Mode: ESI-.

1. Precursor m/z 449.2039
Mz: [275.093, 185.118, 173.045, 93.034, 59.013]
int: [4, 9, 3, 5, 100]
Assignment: Candidate ion formulas, none certain: C21H29N4O7- (94% of fragment height). Energy setting: 27.5.

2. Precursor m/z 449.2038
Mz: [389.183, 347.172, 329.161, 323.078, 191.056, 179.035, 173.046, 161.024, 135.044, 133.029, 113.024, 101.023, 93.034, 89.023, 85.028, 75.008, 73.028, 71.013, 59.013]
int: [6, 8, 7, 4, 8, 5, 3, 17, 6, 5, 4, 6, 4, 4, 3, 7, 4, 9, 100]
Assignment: Candidate ion formulas, none certain: C21H29N4O7- (93% of fragment height). Energy setting: 27.5.

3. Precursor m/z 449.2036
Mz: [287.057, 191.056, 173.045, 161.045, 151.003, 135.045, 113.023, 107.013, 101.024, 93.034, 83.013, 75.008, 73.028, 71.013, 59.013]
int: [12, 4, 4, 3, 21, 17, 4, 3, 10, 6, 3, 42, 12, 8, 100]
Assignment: Tentative composition C20H33O11-. This spectrum alone may not be enough to confirm it. Energy setting: 27.5.

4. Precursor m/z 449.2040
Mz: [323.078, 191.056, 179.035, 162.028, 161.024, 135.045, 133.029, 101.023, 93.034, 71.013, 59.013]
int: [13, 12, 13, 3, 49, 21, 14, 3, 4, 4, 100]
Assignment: Candidate ion formulas, none certain: C21H29N4O7- (94% of fragment height). Energy setting: 27.5.

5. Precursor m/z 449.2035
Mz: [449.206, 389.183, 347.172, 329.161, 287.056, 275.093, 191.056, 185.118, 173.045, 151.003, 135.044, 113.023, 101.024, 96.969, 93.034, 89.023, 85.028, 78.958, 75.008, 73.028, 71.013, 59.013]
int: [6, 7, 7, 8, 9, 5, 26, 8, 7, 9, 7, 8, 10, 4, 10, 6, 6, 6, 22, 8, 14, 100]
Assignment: Tentative composition C20H33O11-. This spectrum alone may not be enough to confirm it. Energy setting: 27.5.

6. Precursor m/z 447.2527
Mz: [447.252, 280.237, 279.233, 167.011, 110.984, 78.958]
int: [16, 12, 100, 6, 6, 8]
annotation: ["C22H40O7P- (precursor)", null, "C18H31O2-", "C4H8O5P-", null, null]
Assignment: [M-H]- of C22H41O7P; a weak lead is CCCCCC=CCC=CCCCCCCCC(=O)OCC(O)COP(=O)(O)OC or something close to it. Class: Glycerophospholipids. Estimated probability 0.55. Energy setting: 27.5.
Ranked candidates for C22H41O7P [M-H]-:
  CCCCCC=CCC=CCCCCCCCC(=O)OCC(O)COP(=O)(O)OC, p=55%
  CCCCCC=CCC=CCCCCCCCC(=O)OC(CO)COP(=O)(O)OC (in silico), p=6%
  other, p=39%

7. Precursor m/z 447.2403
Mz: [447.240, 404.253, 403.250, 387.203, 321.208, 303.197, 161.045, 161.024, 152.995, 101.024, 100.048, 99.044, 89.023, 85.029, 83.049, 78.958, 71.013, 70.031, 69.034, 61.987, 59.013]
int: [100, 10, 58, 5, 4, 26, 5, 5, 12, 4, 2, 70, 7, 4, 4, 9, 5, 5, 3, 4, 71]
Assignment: Ion C25H35O7-, likely [M-H]- of C25H36O7; structure open. Energy setting: 27.5.

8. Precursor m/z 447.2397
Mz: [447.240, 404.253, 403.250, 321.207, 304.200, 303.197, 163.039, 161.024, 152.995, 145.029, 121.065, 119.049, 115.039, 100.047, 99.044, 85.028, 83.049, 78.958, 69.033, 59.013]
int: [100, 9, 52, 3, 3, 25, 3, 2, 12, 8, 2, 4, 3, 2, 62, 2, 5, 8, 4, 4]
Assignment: Ion C25H35O7-, likely [M-H]- of C25H36O7; structure open. Energy setting: 27.5.

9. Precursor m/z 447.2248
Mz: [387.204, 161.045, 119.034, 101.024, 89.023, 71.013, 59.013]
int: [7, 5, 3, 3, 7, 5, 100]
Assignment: Candidate ion formulas, none certain: C22H31N4O6- (96% of fragment height). Energy setting: 27.5.

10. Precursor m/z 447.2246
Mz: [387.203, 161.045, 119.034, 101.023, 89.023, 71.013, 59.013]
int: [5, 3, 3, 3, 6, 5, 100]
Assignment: Candidate ion formulas, none certain: C22H31N4O6- (88% of fragment height). Energy setting: 27.5.

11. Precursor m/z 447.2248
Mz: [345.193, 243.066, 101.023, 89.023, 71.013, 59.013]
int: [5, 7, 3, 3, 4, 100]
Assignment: Candidate ion formulas, none certain: C22H31N4O6- (91% of fragment height). Energy setting: 27.5.

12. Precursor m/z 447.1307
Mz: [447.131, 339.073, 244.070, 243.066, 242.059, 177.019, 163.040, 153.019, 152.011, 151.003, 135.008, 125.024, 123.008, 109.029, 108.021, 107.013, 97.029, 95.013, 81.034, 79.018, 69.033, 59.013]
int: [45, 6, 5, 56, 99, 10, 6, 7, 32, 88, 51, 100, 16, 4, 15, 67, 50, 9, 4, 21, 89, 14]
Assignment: Candidate ion formulas, none certain: C23H19N4O6- (95% of fragment height). Energy setting: 27.5.

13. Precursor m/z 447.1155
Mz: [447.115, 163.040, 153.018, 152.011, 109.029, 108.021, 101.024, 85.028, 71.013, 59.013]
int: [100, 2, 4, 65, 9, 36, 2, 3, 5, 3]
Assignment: Low-mass fragments fit 108.021 C4H2N3O-. Candidate ion formulas, none certain: C19H19N4O9- (97% of fragment height). Energy setting: 27.5.

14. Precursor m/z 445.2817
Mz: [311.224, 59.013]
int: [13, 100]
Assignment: Candidate ion formulas, none certain: C24H37N4O4- (94% of fragment height). Energy setting: 27.5.

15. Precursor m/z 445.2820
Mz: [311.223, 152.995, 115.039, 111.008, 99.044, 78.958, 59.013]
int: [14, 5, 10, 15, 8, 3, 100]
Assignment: Candidate ion formulas, none certain: C24H37N4O4- (79% of fragment height). Energy setting: 27.5.

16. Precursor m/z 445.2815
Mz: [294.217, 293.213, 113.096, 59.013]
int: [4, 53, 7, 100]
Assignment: Candidate ion formulas, none certain: C24H37N4O4- (91% of fragment height). Energy setting: 27.5.

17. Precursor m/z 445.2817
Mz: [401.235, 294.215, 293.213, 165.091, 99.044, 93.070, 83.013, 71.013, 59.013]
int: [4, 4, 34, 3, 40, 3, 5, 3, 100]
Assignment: Candidate ion formulas, none certain: C24H37N4O4- (82% of fragment height). Energy setting: 27.5.

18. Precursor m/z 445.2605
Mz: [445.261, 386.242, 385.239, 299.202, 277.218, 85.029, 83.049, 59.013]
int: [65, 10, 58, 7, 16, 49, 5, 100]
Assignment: Tentative composition C26H37O6-. Energy setting: 27.5.

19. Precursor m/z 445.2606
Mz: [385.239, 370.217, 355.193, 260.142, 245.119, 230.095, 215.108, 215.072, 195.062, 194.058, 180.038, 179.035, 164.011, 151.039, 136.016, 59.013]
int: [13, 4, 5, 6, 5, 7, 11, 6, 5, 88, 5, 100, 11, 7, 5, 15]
annotation: ["C24H33O4- loss of C2H4O2", null, "C22H27O4- loss of C4H10O2", null, "C15H17O3-", null, "C14H15O2-", "C13H11O3-", null, "C10H10O4-•", null, "C9H7O4-", null, null, null, null]
Assignment: Tentative composition C26H37O6-. Estimated probability 0.66. Energy setting: 27.5.

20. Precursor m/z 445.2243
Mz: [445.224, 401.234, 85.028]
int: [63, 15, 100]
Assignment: No confident match or formula. Energy setting: 27.5.

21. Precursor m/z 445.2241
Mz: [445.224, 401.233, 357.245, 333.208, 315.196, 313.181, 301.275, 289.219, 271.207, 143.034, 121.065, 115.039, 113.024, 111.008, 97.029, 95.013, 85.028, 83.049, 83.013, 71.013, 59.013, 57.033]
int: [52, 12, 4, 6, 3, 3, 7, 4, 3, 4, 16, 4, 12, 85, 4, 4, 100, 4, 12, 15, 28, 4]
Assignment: Candidate ion formulas, none certain: C26H29N4O3- (85% of fragment height). Energy setting: 27.5.

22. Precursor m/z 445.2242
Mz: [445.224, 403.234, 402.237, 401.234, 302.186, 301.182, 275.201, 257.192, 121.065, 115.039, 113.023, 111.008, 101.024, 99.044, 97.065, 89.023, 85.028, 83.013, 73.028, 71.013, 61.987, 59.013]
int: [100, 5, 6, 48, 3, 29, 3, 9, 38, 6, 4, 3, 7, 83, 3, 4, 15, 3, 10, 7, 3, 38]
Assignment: Ion C25H33O7-, likely [M-H]- of C25H34O7; structure open. Energy setting: 27.5.

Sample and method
Organism listed for the study: Solidago canadensis
Acquired on: Q Exactive
Title: Reference metabolome of Solidago canadensis, several tissues, redundant spectra removed
